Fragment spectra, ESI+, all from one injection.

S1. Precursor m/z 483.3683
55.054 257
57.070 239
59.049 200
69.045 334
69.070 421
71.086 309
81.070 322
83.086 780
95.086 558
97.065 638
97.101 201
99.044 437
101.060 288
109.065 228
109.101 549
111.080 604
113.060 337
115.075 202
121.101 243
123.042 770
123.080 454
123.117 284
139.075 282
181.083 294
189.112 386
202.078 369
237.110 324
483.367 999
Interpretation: By mass alone: 139.075 C8H11O2+, 115.075 C6H11O2+, 113.060 C6H9O2+, 111.080 C7H11O+, 109.101 C8H13+, 109.065 C7H9O+, 101.060 C5H9O2+, 99.044 C5H7O2+, 97.101 C7H13+, 97.065 C6H9O+, 95.086 C7H11+, 83.086 C6H11+, 81.070 C6H9+, 71.086 C5H11+, 69.070 C5H9+, 69.045 C3H5N2+, 59.049 C3H7O+, 57.070 C4H9+, 55.054 C4H7+. Formula: undetermined. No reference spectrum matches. Eluted at 11.9 min.

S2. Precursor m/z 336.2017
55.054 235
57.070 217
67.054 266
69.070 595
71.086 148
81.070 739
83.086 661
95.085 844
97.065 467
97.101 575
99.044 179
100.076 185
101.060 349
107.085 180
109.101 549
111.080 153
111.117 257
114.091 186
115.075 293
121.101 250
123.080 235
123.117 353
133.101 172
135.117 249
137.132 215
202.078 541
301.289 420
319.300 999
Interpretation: Ion C15H30NO7+, likely [M+NH4]+ of C15H26O7; structure open. A better scan would help confirm this. Eluted at 11.9 min.
Assigned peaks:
  m/z 55.054 C4H7+
  m/z 57.070 C4H9+
  m/z 67.054 C5H7+
  m/z 69.070 C5H9+
  m/z 71.086 C5H11+
  m/z 81.070 C6H9+
  m/z 83.086 C6H11+
  m/z 95.085 C7H11+
  m/z 97.065 C6H9O+
  m/z 97.101 C7H13+
  m/z 99.044 C5H7O2+
  m/z 101.060 C5H9O2+
  m/z 107.085 C8H11+
  m/z 109.101 C8H13+
  m/z 111.080 C7H11O+
  m/z 111.117 C8H15+
  m/z 115.075 C6H11O2+
  m/z 133.101 C10H13+
  m/z 135.117 C10H15+
  m/z 137.132 C10H17+ (C5H13NO7 lost)

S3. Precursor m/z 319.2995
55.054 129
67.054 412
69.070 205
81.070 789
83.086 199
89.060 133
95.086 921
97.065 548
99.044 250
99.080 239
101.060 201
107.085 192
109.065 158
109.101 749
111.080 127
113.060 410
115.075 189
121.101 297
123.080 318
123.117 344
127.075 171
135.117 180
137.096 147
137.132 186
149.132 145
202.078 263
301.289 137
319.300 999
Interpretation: Ion C22H39O+, likely [M+H-H2O]+ of C22H40O2; structure open. Eluted at 11.9 min.
Assigned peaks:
  m/z 55.054 C4H7+
  m/z 67.054 C5H7+
  m/z 69.070 C5H9+
  m/z 81.070 C6H9+
  m/z 83.086 C6H11+
  m/z 95.086 C7H11+
  m/z 97.065 C6H9O+
  m/z 99.080 C6H11O+
  m/z 107.085 C8H11+
  m/z 109.065 C7H9O+
  m/z 109.101 C8H13+
  m/z 111.080 C7H11O+
  m/z 135.117 C10H15+ (C12H24O lost)
  m/z 137.132 C10H17+ (C12H22O lost)
  m/z 149.132 C11H17+ (C11H22O lost)
  m/z 301.289 C22H37+ (H2O lost)
  m/z 319.300 precursor

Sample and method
MS platform: Orbitrap Exploris 120
Preparation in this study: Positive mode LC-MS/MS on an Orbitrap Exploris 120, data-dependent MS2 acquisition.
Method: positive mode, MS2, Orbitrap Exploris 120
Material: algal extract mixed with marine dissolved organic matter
Project: DOM Interlab LCMS Study - Lab 19
